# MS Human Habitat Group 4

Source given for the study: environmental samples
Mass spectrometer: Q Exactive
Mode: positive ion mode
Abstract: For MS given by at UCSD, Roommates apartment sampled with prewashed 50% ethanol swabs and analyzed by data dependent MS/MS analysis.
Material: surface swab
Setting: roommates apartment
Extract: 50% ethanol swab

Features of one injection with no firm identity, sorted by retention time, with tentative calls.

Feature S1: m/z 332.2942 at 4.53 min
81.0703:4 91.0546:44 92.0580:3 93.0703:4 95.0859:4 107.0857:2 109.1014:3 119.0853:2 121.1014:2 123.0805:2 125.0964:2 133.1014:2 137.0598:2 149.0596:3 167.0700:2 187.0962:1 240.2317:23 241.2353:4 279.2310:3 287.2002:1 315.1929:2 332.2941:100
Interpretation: Formula candidates: C22H38NO+ (68% of fragment height). The first would be C22H37NO as [M+H]+. If C22H38NO+: main product ions: 240.2317 C15H30NO+, 125.0964 C8H13O+, 123.0805 C8H11O+, 121.1014 C9H13+, 109.1014 C8H13+, 107.0857 C8H11+, 95.0859 C7H11+, 93.0703 C7H9+, 91.0546 C7H7+, 81.0703 C6H9+. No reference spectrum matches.

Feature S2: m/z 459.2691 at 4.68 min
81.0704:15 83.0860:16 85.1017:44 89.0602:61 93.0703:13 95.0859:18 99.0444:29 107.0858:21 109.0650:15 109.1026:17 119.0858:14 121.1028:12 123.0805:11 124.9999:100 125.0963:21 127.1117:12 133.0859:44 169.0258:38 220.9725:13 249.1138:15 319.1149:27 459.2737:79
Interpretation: Low-mass fragments fit 127.1117 C8H15O+, 125.0963 C8H13O+, 123.0805 C8H11O+, 119.0858 C9H11+, 109.0650 C7H9O+, 107.0858 C8H11+, 99.0444 C5H7O2+, 95.0859 C7H11+, 93.0703 C7H9+, 89.0602 C4H9O2+, 85.1017 C6H13+, 83.0860 C6H11+, 81.0704 C6H9+. No confident formula. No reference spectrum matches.

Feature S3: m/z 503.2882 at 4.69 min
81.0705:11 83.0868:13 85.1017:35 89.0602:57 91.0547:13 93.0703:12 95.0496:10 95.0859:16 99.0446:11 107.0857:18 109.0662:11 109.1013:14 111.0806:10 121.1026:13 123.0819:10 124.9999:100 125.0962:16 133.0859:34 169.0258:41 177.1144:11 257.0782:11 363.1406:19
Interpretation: Low-mass fragments fit 125.0962 C8H13O+, 111.0806 C7H11O+, 109.1013 C8H13+, 107.0857 C8H11+, 99.0446 C5H7O2+, 95.0859 C7H11+, 95.0496 C6H7O+, 93.0703 C7H9+, 91.0547 C7H7+, 89.0602 C4H9O2+, 85.1017 C6H13+, 81.0705 C6H9+. No confident formula. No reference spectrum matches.

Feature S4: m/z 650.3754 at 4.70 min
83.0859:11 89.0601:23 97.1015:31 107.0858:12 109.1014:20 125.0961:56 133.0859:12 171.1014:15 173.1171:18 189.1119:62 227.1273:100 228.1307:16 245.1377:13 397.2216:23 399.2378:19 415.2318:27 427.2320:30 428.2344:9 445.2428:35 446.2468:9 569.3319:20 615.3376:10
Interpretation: Tentative composition C31H56NO13+.
Peaks:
  83.0859: C6H11+
  89.0601: C4H9O2+
  97.1015: C7H13+
  107.0858: C8H11+
  109.1014: C8H13+
  125.0961: C8H13O+
  171.1014: C9H15O3+
  173.1171: C9H17O3+
  189.1119: C9H17O4+
  227.1273: C12H19O4+
  245.1377: C12H21O5+
  397.2216: C21H33O7+
  399.2378: C21H35O7+
  415.2318: C21H35O8+
  427.2320: C22H35O8+
  445.2428: C22H37O9+
  569.3319: C30H49O10+ loss of CH7NO3
  615.3376: C31H51O12+ loss of H2O + NH3

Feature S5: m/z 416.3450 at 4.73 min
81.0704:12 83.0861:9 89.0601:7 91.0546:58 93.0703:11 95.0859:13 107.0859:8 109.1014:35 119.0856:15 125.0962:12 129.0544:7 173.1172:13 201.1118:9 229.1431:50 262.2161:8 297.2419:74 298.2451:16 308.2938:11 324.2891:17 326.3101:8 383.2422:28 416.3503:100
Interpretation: Low-mass fragments fit 125.0962 C8H13O+, 119.0856 C9H11+, 109.1014 C8H13+, 107.0859 C8H11+, 95.0859 C7H11+, 93.0703 C7H9+, 91.0546 C7H7+, 89.0601 C4H9O2+, 83.0861 C6H11+, 81.0704 C6H9+. No confident formula. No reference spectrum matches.

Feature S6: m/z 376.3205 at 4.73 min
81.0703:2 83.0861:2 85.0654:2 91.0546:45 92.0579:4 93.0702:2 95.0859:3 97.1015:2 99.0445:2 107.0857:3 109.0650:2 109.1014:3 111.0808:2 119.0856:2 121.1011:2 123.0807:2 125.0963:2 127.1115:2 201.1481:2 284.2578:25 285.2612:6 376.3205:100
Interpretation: Likely formula C24H42NO2 ([M]+, ion C24H42NO2+).
Peaks:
  81.0703: C6H9+
  91.0546: C7H7+
  95.0859: C7H11+
  99.0445: C5H7O2+
  107.0857: C8H11+
  109.1014: C8H13+
  119.0856: C9H11+
  121.1011: C9H13+
  125.0963: C8H13O+
  284.2578: C17H34NO2+ loss of C7H8
  376.3205: precursor

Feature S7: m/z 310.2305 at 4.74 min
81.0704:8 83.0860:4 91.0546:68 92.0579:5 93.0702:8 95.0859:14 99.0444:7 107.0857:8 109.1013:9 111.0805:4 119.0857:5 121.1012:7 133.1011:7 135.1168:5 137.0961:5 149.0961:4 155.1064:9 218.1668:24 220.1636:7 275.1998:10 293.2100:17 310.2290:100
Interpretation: Low-mass fragments fit 135.1168 C10H15+, 121.1012 C9H13+, 119.0857 C9H11+, 109.1013 C8H13+, 107.0857 C8H11+, 99.0444 C5H7O2+, 95.0859 C7H11+, 93.0702 C7H9+, 91.0546 C7H7+, 83.0860 C6H11+, 81.0704 C6H9+. No confident formula. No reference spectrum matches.

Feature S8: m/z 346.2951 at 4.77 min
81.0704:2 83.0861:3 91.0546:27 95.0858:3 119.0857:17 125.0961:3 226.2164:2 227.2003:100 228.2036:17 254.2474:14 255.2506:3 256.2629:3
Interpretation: Tentative composition C19H40NO4+. The call may need more than this one scan.
Peaks:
  91.0546: C7H7+
  119.0857: C9H11+
  227.2003: C14H27O2+
  254.2474: C16H32NO+ loss of C3H8O3

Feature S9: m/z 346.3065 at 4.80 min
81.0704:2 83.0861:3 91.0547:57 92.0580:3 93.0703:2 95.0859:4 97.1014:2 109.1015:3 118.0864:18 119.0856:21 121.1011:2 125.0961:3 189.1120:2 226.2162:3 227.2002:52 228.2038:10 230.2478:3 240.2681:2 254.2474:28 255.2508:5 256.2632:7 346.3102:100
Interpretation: Low-mass fragments fit 125.0961 C8H13O+, 119.0856 C9H11+, 118.0864 C5H12NO2+, 95.0859 C7H11+, 91.0547 C7H7+, 83.0861 C6H11+. Formula candidates: C18H40N3O3+ (88% of fragment height). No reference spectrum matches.

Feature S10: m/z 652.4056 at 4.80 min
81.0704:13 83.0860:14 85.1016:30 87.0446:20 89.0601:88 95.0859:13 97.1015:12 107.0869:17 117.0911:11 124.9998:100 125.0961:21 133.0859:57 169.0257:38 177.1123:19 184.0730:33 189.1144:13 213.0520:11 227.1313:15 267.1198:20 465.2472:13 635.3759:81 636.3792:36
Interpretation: Low-mass fragments fit 125.0961 C8H13O+, 117.0911 C6H13O2+, 97.1015 C7H13+, 95.0859 C7H11+, 89.0601 C4H9O2+, 87.0446 C4H7O2+, 85.1016 C6H13+, 83.0860 C6H11+, 81.0704 C6H9+. No confident formula. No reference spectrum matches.

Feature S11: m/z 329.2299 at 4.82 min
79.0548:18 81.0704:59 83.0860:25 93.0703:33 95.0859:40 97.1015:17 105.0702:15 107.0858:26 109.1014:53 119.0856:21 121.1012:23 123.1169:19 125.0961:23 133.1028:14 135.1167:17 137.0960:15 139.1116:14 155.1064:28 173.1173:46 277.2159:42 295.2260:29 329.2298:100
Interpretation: Likely formula C16H34O5 ([M+Na]+, ion C16H34NaO5+). Another ion of the same compound would help confirm this.
Peaks:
  79.0548: C6H7+
  81.0704: C6H9+
  83.0860: C6H11+
  93.0703: C7H9+
  95.0859: C7H11+
  97.1015: C7H13+
  105.0702: C8H9+
  107.0858: C8H11+
  109.1014: C8H13+
  119.0856: C9H11+
  121.1012: C9H13+
  123.1169: C9H15+
  125.0961: C8H13O+
  135.1167: C10H15+
  137.0960: C9H13O+
  139.1116: C9H15O+
  155.1064: C9H15O2+
  173.1173: C9H17O3+
  329.2298: precursor

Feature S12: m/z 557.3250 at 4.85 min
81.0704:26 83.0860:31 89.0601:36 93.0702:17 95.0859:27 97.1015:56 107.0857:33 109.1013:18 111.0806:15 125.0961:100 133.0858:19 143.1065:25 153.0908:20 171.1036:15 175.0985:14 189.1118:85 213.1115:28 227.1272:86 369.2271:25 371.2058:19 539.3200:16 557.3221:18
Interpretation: Low-mass fragments fit 125.0961 C8H13O+, 111.0806 C7H11O+, 109.1013 C8H13+, 107.0857 C8H11+, 97.1015 C7H13+, 95.0859 C7H11+, 93.0702 C7H9+, 89.0601 C4H9O2+, 83.0860 C6H11+, 81.0704 C6H9+. No confident formula. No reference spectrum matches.

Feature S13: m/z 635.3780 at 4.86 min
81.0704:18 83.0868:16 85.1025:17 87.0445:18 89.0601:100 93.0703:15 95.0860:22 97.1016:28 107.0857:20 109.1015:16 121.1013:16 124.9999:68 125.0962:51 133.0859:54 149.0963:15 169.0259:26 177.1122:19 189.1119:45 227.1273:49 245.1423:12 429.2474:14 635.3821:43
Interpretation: Low-mass fragments fit 149.0963 C10H13O+, 125.0962 C8H13O+, 121.1013 C9H13+, 109.1015 C8H13+, 107.0857 C8H11+, 97.1016 C7H13+, 95.0860 C7H11+, 93.0703 C7H9+, 89.0601 C4H9O2+, 87.0445 C4H7O2+, 81.0704 C6H9+. No confident formula. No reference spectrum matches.

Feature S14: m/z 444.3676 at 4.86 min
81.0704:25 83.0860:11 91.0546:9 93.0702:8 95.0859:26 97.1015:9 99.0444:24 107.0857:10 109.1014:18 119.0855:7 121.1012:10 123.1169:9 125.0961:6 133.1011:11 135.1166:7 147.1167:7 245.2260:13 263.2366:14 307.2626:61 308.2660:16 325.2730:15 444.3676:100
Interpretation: Low-mass fragments fit 147.1167 C11H15+, 135.1166 C10H15+, 125.0961 C8H13O+, 123.1169 C9H15+, 121.1012 C9H13+, 119.0855 C9H11+, 109.1014 C8H13+, 107.0857 C8H11+, 99.0444 C5H7O2+, 97.1015 C7H13+, 95.0859 C7H11+, 93.0702 C7H9+, 91.0546 C7H7+, 83.0860 C6H11+, 81.0704 C6H9+. Formula candidates: C25H50NO5+ (75% of fragment height). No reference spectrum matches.

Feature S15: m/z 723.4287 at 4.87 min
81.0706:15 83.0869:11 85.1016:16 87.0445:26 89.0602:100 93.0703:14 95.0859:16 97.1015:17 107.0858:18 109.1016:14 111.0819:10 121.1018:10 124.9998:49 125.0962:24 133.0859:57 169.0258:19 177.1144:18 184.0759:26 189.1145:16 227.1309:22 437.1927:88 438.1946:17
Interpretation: Low-mass fragments fit 125.0962 C8H13O+, 121.1018 C9H13+, 109.1016 C8H13+, 107.0858 C8H11+, 97.1015 C7H13+, 95.0859 C7H11+, 93.0703 C7H9+, 89.0602 C4H9O2+, 87.0445 C4H7O2+, 85.1016 C6H13+, 81.0706 C6H9+. No confident formula. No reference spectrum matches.

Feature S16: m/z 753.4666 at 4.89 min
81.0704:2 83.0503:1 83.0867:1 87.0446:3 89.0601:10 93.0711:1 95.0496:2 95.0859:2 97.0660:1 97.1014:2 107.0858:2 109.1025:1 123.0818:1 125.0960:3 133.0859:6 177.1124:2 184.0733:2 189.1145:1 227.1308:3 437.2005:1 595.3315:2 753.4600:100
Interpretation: Low-mass fragments fit 125.0960 C8H13O+, 107.0858 C8H11+, 97.1014 C7H13+, 95.0859 C7H11+, 95.0496 C6H7O+, 89.0601 C4H9O2+, 87.0446 C4H7O2+, 81.0704 C6H9+. No confident formula. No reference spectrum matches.

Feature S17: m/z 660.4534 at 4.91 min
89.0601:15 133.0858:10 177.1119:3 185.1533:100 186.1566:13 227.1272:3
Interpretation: [M+NH4]+ of C31H62O13, probably CCCCCCCCC(=O)OCCOCCOCCOCCOCCOCCOCCOCCOCCOCCOCCO.
Structure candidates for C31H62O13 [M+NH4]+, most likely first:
  CCCCCCCCC(=O)OCCOCCOCCOCCOCCOCCOCCOCCOCCOCCOCCO: 72%
  none of these: 28%
Peaks:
  89.0601: C4H9O2+ (piece *CCOCCO)
  185.1533: C11H21O2+ (piece *CCOC(=O)CCCCCCCC)

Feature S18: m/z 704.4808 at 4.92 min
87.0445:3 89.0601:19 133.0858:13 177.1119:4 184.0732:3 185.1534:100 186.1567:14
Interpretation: Tentatively CCCCCCCCC(=O)OCCOCCOCCOCCOCCOCCOCCOCCOCCOCCOCCOCCO (C33H66O14, [M+NH4]+). Likely class: Fatty Acyls.
Structure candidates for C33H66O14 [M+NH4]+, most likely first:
  CCCCCCCCC(=O)OCCOCCOCCOCCOCCOCCOCCOCCOCCOCCOCCOCCO: 68%
  none of these: 32%
Peaks:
  89.0601: C4H9O2+
  185.1534: C11H21O2+

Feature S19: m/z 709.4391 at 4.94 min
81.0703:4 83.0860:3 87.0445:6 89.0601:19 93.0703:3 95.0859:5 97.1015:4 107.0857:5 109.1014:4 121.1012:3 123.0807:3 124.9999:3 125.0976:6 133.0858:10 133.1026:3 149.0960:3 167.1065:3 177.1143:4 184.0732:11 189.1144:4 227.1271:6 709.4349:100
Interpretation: Low-mass fragments fit 149.0960 C10H13O+, 123.0807 C8H11O+, 121.1012 C9H13+, 109.1014 C8H13+, 107.0857 C8H11+, 97.1015 C7H13+, 95.0859 C7H11+, 93.0703 C7H9+, 89.0601 C4H9O2+, 87.0445 C4H7O2+, 83.0860 C6H11+, 81.0703 C6H9+. No confident formula. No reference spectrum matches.

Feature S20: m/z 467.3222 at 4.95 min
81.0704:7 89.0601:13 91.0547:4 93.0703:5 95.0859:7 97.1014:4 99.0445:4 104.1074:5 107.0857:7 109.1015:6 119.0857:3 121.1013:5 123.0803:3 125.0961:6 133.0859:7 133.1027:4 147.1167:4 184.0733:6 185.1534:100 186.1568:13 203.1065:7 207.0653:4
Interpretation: Low-mass fragments fit 125.0961 C8H13O+, 109.1015 C8H13+, 107.0857 C8H11+, 104.1074 C5H14NO+, 95.0859 C7H11+, 89.0601 C4H9O2+, 81.0704 C6H9+. Formula candidates: C24H43N4O5+ (90% of fragment height); C23H47O9+ (86% of fragment height). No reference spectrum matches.

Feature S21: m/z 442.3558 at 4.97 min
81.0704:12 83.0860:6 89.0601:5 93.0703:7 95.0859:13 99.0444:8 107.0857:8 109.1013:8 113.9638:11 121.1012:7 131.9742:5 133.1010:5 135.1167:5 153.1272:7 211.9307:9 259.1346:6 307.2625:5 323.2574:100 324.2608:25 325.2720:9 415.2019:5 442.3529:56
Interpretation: Low-mass fragments fit 135.1167 C10H15+, 121.1012 C9H13+, 109.1013 C8H13+, 107.0857 C8H11+, 99.0444 C5H7O2+, 95.0859 C7H11+, 93.0703 C7H9+, 89.0601 C4H9O2+, 83.0860 C6H11+, 81.0704 C6H9+. No confident formula. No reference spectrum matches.

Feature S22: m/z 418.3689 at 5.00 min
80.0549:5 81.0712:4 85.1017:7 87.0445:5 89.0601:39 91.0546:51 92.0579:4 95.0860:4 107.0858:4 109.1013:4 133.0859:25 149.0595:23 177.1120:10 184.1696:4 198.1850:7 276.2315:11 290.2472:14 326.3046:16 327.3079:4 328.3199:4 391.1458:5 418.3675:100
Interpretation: Low-mass fragments fit 109.1013 C8H13+, 107.0858 C8H11+, 95.0860 C7H11+, 91.0546 C7H7+, 89.0601 C4H9O2+, 87.0445 C4H7O2+, 85.1017 C6H13+. No confident formula. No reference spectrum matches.
